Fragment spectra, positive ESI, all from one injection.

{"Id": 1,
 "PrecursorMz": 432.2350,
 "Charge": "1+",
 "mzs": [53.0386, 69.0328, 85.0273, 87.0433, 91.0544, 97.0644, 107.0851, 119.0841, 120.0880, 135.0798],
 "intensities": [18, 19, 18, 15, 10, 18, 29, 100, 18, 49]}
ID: Ion C24H34NO6+, likely [M+NH4]+ of C24H30O6; structure open. This scan alone may not settle the call. RT 28.4 min.
Fragment ions: 53.0386 = C4H5+; 69.0328 = C4H5O+; 85.0273 = C4H5O2+; 87.0433 = C4H7O2+; 91.0544 = C7H7+; 97.0644 = C6H9O+; 107.0851 = C8H11+; 119.0841 = C9H11+; 135.0798 = C9H11O+
Structure candidates for C24H30O6 [M+NH4]+, most likely first: Eplerenone, COC(=O)C1C=C2CC(=O)CCC2(C)C23OC2CC2(C)C(CCC24CCC(=O)O4)C13: 0.06; Dimethyldibenzylidene sorbitol, Cc1ccc(C2OC3COC(c4ccc(C)c(C)c4)OC3C(C(O)CO)O2)cc1C: 0.04; CCc1ccc(C2OC3COC(c4ccc(CC)cc4)OC3C(C(O)CO)O2)cc1: 0.03; not listed: 0.87

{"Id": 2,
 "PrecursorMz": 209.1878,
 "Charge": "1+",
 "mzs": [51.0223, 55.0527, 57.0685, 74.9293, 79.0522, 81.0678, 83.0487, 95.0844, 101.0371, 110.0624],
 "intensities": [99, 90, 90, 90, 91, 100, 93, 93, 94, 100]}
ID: Ion C14H25O+, likely [M+H]+ of C14H24O; structure open. RT 28.0 min.

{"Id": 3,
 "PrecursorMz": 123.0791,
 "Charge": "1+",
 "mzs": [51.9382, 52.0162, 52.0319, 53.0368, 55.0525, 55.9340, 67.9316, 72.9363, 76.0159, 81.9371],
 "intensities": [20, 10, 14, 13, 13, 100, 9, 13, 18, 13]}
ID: Ion formula C8H11O+; adduct and structure open. This scan alone may not settle the call. Much of the strong signal is not assigned to this ion. RT 27.5 min.

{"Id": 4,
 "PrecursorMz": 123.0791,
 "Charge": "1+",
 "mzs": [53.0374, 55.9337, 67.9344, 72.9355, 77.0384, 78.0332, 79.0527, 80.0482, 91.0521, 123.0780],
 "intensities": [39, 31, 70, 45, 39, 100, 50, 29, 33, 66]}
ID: Best ion formula, uncertain: C8H11O+. Much of the strong signal is not assigned to this ion. RT 27.8 min.

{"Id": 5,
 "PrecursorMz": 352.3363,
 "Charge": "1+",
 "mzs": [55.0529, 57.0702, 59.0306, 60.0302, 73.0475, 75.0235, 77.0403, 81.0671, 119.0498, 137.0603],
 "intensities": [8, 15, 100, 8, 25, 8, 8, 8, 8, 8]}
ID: By mass alone: 57.0702 C4H9+, 55.0529 C4H7+. RT 28.3 min.

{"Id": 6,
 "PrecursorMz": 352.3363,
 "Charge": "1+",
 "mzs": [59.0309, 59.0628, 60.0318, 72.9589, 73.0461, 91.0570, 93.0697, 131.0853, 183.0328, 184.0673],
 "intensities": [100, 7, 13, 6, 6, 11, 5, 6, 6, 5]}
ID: By mass alone: 131.0853 C10H11+, 93.0697 C7H9+. RT 27.9 min.

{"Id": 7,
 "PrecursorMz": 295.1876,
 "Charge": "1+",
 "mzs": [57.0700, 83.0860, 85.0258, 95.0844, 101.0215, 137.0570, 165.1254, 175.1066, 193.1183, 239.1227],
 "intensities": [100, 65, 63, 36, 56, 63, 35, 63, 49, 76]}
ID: Best ion formula, uncertain: C17H27O4+. RT 28.2 min.

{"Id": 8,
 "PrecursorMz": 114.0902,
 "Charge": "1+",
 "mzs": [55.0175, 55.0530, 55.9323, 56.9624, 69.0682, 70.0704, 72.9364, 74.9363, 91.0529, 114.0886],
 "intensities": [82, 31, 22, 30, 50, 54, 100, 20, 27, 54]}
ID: Neutral losses: CH3NO to 69.0682, C3H9N to 55.0175. By mass alone: 55.0530 C4H7+, 55.0175 C3H3O+. RT 27.6 min.

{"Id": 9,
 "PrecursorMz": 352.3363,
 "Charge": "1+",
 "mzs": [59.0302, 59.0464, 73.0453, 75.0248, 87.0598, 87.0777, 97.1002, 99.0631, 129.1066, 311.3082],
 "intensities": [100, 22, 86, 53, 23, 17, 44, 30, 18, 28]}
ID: By mass alone: 97.1002 C7H13+. RT 27.5 min.

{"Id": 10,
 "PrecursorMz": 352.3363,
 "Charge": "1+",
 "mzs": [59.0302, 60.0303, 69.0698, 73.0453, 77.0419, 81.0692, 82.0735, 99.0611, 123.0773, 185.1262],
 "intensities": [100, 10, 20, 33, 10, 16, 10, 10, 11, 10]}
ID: By mass alone: 81.0692 C6H9+, 69.0698 C5H9+. RT 28.0 min.

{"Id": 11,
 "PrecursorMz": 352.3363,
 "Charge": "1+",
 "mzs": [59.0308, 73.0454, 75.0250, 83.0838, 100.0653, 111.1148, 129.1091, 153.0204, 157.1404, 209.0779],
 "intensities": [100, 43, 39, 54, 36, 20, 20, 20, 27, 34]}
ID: By mass alone: 111.1148 C8H15+, 83.0838 C6H11+. RT 28.0 min.

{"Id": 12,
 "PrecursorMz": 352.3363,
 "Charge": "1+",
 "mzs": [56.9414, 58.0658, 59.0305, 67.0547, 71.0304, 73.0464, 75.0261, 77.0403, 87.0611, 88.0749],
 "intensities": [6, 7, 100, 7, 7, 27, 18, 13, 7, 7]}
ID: By mass alone: 88.0749 C4H10NO+, 67.0547 C5H7+. RT 27.6 min.

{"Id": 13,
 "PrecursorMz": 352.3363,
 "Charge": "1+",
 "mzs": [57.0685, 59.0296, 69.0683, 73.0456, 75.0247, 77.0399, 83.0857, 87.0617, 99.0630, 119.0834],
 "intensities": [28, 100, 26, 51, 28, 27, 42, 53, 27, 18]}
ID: By mass alone: 83.0857 C6H11+, 69.0683 C5H9+, 57.0685 C4H9+. RT 27.9 min.

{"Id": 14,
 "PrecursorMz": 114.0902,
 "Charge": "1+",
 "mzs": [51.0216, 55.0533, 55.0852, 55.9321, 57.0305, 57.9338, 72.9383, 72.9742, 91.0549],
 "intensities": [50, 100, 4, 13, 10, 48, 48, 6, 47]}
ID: Best ion formula, uncertain: C6H12NO+. Much of the strong signal is not assigned to this ion. RT 27.5 min.

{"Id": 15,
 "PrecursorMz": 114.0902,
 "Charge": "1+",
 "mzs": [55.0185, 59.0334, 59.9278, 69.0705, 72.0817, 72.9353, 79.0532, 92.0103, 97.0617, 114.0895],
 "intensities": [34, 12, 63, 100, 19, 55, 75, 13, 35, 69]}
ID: Ion formula C6H12NO+; adduct and structure open. This scan alone may not settle the call. RT 27.9 min.

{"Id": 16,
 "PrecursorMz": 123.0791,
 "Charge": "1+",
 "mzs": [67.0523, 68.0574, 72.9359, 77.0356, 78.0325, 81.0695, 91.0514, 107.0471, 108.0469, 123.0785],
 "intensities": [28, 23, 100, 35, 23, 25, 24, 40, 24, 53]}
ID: Best ion formula, uncertain: C8H11O+. Much of the strong signal is not assigned to this ion. RT 27.7 min.

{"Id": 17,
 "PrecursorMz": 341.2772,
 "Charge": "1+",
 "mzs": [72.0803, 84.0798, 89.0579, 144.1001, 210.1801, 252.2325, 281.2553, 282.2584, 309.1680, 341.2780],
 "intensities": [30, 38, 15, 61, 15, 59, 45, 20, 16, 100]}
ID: Best ion formula, uncertain: C19H37N2O3+. RT 27.7 min.
Fragment ions: 72.0803 = C4H10N+; 84.0798 = C5H10N+; 144.1001 = C7H14NO2+; 281.2553 = C17H33N2O+; 341.2780 = C19H37N2O3+ precursor
Structure candidates for C19H36N2O3 [M+H]+, most likely first: 16-(ethylcarbamoylamino)hexadec-11-enoic acid, CCNC(=O)NCCCCC=CCCCCCCCCCC(=O)O: 0.14; not listed: 0.86

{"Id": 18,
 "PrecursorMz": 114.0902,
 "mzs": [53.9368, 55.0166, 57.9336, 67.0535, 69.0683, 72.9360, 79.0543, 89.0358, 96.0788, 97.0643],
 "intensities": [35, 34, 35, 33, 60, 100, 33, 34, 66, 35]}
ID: Ion formula C6H12NO+; adduct and structure open. This scan alone may not settle the call. RT 27.7 min.

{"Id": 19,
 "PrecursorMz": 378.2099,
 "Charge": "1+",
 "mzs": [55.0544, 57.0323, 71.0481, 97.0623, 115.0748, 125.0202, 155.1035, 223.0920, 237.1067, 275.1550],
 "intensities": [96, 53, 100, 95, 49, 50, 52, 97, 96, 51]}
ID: Ion formula C17H32NO8+; adduct and structure open. This scan alone may not settle the call. Much of the strong signal is not assigned to this ion. RT 28.1 min.

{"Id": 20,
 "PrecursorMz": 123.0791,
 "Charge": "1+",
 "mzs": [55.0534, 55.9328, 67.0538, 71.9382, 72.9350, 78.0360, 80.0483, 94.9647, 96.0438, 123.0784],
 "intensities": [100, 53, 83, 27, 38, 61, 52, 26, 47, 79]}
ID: Best ion formula, uncertain: C8H11O+. Much of the strong signal is not assigned to this ion. RT 27.5 min.

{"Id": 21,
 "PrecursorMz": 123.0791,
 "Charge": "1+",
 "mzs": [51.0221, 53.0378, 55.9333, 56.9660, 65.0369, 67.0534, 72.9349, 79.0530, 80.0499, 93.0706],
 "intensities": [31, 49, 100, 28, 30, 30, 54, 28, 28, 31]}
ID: Best ion formula, uncertain: C8H11O+. Much of the strong signal is not assigned to this ion. RT 27.7 min.

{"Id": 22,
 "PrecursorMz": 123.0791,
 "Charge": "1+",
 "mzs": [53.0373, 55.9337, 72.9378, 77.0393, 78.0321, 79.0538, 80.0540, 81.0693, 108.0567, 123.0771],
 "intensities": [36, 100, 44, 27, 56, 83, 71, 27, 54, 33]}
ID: Best ion formula, uncertain: C8H11O+. This scan alone may not settle the call. Much of the strong signal is not assigned to this ion. RT 27.6 min.

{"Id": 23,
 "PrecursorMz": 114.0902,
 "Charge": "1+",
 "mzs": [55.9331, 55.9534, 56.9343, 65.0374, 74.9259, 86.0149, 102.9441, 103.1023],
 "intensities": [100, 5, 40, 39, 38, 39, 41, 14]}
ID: Best ion formula, uncertain: C6H12NO+. Much of the strong signal is not assigned to this ion. RT 27.6 min.

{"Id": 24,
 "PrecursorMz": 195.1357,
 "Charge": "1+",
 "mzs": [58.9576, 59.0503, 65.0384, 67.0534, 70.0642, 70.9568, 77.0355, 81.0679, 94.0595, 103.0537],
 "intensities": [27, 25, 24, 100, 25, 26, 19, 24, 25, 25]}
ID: By mass alone: 67.0534 C5H7+. RT 27.7 min.

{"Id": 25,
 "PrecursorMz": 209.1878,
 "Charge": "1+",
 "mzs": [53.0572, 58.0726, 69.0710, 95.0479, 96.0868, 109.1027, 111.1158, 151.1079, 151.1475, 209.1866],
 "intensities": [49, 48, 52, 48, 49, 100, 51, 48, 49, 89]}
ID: By mass alone: 151.1475 C11H19+, 111.1158 C8H15+. RT 27.9 min.

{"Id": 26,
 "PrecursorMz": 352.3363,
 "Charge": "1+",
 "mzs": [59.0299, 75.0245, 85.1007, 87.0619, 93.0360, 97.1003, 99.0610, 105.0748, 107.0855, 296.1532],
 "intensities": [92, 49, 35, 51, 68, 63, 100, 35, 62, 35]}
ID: By mass alone: 107.0855 C8H11+, 97.1003 C7H13+, 85.1007 C6H13+. RT 28.1 min.

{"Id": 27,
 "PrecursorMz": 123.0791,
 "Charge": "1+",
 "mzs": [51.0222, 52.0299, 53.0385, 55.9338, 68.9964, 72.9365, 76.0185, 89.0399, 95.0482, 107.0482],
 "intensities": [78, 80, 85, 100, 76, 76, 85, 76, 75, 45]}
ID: Ion C8H11O+, likely [M+H]+ of C8H10O; structure open. RT 27.6 min.

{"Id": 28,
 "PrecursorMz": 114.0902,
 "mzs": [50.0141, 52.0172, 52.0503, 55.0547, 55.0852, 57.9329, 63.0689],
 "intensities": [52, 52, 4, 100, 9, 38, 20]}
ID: Ion C6H12NO+, likely [M+H]+ of C6H11NO; structure open. RT 27.7 min.
Fragment ions: 50.0141 = C4H2+•; 52.0172 = C3H2N+; 55.0547 = C4H7+

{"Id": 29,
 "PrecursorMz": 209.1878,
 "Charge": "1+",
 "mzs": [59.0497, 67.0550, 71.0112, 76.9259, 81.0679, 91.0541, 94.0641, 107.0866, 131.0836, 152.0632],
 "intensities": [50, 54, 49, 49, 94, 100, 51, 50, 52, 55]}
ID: Ion C14H25O+, likely [M+H]+ of C14H24O; structure open. Much of the strong signal is not assigned to this ion. RT 27.9 min.

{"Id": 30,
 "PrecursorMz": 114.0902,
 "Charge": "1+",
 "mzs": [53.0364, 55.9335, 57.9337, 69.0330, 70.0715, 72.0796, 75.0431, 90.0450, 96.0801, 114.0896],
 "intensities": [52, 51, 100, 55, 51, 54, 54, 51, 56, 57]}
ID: Ion C6H12NO+, likely [M+H]+ of C6H11NO; structure open. Much of the strong signal is not assigned to this ion. RT 27.5 min.

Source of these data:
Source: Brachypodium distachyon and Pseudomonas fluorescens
Instrument: 6520 Quadrupole Time-of-Flight LC/MS
Material: plant growth solution
Strain: Bd21 and SBW25
Title: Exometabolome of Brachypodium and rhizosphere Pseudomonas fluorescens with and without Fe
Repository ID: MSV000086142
